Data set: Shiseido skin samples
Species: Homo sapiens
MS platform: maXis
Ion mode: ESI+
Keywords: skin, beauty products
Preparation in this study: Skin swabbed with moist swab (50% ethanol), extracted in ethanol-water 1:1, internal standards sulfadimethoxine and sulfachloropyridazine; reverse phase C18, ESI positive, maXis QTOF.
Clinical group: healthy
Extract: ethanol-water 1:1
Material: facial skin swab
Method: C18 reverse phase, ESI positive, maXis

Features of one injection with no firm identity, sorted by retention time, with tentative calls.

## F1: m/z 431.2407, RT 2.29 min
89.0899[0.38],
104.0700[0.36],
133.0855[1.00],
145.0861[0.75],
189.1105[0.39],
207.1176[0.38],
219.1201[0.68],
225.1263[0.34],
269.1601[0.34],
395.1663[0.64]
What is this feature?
Small ions: 104.0700 C4H10NO2+.

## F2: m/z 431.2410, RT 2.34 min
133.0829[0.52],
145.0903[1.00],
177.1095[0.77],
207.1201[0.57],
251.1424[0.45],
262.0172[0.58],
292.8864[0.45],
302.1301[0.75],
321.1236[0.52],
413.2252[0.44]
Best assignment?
Unassigned.

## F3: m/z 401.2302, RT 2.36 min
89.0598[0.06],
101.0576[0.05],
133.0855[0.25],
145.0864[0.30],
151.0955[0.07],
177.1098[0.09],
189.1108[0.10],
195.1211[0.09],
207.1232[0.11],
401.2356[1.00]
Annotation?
Small ions: 89.0598 C4H9O2+.

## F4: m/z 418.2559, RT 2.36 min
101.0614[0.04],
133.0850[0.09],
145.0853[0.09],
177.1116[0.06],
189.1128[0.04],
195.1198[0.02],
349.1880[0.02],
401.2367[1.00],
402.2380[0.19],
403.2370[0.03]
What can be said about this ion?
Tentative formulas, best first: C24H36NO5+, score 0.10.

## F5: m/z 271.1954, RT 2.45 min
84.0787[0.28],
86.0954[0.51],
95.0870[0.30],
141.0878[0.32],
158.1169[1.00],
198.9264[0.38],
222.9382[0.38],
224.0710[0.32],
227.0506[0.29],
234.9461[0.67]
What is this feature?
Small ions: 95.0870 C7H11+, 86.0954 C5H12N+.

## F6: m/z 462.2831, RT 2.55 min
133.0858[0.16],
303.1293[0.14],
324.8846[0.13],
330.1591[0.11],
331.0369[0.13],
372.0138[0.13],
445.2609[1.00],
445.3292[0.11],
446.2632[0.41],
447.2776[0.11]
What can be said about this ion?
Tentative formulas, best first: C26H40NO6+, score 0.15.

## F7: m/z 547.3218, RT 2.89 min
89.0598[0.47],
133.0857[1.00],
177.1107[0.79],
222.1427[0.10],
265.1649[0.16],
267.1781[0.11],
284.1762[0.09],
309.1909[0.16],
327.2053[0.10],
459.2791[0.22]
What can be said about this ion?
Small ions: 89.0598 C4H9O2+.

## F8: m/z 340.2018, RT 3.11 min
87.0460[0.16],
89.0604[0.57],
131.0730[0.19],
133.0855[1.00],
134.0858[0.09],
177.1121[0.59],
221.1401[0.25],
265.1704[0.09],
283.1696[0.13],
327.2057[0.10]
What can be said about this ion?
Small ions: 89.0604 C4H9O2+, 87.0460 C4H7O2+.

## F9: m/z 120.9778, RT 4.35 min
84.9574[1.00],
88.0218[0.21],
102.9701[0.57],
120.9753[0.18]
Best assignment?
Likely inorganic or metal-containing ion. This scan alone may not settle the call.

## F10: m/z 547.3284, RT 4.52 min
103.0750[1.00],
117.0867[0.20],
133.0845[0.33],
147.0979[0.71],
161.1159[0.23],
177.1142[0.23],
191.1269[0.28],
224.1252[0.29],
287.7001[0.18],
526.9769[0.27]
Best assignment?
Ion formula probably C24H51O13+. This scan alone may not settle the call. Some main peaks are unassigned, so the spectrum may be mixed.

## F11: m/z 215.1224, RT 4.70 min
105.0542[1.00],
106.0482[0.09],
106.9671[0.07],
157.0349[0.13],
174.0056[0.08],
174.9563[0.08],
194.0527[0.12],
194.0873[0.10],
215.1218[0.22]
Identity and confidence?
Small ions: 105.0542 C4H9O3+.

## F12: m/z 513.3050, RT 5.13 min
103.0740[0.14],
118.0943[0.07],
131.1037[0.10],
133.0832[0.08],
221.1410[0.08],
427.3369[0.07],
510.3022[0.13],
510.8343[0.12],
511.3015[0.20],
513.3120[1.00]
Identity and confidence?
Unknown.

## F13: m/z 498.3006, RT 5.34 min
89.0617[0.38] "C4H9O2+",
103.0749[0.39] "C5H11O2+",
117.0893[0.96],
147.1051[0.27],
167.0932[0.39] "C6H15O5+",
175.1310[0.64],
225.1850[0.28] "C14H25O2+",
495.3030[0.46],
495.8029[1.00],
496.3121[0.35]
Annotation?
Likely formula C21H43N3O10 ([M+H]+, ion C21H44N3O10+). This scan alone may not settle the call.
Possible structures for C21H43N3O10 [M+H]+ (probability): COCCOCCOCCOCCOCCOCCOCCOCCOCCOCCN=[N+]=[N-]: 0.25; not listed: 0.75

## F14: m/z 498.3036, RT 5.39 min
89.0571[0.49],
103.0774[0.26],
129.0917[0.30] "C7H13O2+",
133.0867[0.65] "C6H13O3+",
147.1005[0.59],
191.1235[0.32],
207.1593[0.17] "C10H23O4+",
219.1235[0.17] "C10H19O5+",
495.2990[0.40],
498.3081[1.00] "C21H44N3O10+ (precursor)"
What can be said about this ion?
Likely formula C21H43N3O10 ([M+H]+, ion C21H44N3O10+).
Possible structures for C21H43N3O10 [M+H]+ (probability): COCCOCCOCCOCCOCCOCCOCCOCCOCCOCCN=[N+]=[N-]: 0.43; not listed: 0.57

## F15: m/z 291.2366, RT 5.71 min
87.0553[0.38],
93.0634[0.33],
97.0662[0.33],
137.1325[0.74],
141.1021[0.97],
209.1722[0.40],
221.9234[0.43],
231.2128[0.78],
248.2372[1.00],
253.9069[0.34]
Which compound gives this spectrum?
Small ions: 87.0553 C3H7N2O+.

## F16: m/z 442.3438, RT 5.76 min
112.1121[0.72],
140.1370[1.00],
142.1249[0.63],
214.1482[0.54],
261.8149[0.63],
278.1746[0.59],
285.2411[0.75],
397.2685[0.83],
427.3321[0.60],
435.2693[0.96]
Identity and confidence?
Small ions: 112.1121 C7H14N+.

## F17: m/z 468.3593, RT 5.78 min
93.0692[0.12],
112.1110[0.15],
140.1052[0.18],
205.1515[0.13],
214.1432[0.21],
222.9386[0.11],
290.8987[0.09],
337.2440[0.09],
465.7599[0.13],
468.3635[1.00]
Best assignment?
Small ions: 112.1110 C7H14N+.

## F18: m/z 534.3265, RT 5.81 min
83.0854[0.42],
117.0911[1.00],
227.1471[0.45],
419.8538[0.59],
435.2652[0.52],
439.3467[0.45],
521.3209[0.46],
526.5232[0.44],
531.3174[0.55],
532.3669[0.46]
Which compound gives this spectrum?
Small ions: 83.0854 C6H11+.

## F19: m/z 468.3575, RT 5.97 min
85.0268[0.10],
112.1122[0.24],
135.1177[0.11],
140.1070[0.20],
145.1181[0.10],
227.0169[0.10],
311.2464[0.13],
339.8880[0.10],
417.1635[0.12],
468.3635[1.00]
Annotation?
Small ions: 135.1177 C10H15+, 112.1122 C7H14N+.

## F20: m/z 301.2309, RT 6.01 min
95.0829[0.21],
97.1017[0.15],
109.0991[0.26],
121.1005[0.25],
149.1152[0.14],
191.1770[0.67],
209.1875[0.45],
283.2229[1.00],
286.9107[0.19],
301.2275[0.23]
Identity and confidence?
Mass differences fit H2O to 283.2229. Small ions: 97.1017 C7H13+.

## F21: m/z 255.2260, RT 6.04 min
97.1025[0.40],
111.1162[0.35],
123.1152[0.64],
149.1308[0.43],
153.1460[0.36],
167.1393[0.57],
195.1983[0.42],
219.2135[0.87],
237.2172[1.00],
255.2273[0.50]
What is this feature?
Mass differences fit H2O to 237.2172.

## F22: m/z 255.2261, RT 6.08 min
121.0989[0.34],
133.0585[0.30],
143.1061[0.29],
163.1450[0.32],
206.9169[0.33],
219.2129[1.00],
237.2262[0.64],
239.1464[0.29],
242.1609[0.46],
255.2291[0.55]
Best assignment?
Unknown.

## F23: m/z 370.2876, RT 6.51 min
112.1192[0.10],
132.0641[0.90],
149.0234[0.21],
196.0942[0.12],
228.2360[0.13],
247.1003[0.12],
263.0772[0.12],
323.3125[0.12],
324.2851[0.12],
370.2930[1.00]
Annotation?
Mass differences fit CH2O2 to 324.2851. Small ions: 132.0641 C5H10NO3+.

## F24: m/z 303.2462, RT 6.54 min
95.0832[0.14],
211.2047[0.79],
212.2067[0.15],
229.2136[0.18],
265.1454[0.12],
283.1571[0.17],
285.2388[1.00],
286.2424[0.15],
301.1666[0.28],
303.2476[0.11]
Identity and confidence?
Tentative formulas, best first: C16H35N2OS+, score 0.45.

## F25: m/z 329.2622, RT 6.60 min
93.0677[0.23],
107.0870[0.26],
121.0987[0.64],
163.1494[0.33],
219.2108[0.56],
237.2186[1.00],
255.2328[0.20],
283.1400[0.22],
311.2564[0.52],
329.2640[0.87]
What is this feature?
Small ions: 163.1494 C12H19+, 107.0870 C8H11+.

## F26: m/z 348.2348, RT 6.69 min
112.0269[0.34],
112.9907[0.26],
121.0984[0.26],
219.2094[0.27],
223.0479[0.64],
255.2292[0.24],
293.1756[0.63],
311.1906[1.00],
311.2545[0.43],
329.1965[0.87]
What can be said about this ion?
Ion formula probably C17H34NO6+. The call may need more than this one scan. Some main peaks are unassigned, so the spectrum may be mixed.

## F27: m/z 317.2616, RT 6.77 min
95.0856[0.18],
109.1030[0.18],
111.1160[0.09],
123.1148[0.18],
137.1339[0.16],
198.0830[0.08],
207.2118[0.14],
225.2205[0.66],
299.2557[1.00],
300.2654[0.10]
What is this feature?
Small ions: 137.1339 C10H17+, 111.1160 C8H15+, 109.1030 C8H13+.

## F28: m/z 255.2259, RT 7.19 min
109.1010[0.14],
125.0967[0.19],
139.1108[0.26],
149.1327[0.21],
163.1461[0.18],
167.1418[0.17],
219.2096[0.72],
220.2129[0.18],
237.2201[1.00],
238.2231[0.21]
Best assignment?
Unknown.

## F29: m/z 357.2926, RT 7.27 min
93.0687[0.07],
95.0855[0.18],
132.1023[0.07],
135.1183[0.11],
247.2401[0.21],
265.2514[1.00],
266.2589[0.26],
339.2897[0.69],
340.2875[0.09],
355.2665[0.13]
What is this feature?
Small ions: 135.1183 C10H15+.

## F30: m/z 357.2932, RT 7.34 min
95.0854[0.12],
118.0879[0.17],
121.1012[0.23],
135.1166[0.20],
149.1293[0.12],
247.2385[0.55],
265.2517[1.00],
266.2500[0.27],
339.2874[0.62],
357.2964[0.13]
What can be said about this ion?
Small ions: 118.0879 C5H12NO2+.

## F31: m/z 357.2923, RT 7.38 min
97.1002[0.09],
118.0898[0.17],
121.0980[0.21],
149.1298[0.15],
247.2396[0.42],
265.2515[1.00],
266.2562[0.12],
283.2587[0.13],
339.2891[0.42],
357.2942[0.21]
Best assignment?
Small ions: 97.1002 C7H13+.

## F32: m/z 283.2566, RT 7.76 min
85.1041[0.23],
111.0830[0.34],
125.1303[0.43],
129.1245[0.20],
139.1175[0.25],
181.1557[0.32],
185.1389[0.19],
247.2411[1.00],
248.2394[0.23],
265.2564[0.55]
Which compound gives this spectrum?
Unassigned.

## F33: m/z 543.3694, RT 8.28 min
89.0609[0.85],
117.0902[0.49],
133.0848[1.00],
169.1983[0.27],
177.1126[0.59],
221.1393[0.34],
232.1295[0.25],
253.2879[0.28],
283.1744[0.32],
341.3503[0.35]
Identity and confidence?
Small ions: 89.0609 C4H9O2+.

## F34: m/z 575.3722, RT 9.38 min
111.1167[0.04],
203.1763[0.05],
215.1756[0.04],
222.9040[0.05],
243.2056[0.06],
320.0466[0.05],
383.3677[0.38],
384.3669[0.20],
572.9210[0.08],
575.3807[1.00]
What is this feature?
Small ions: 111.1167 C8H15+.
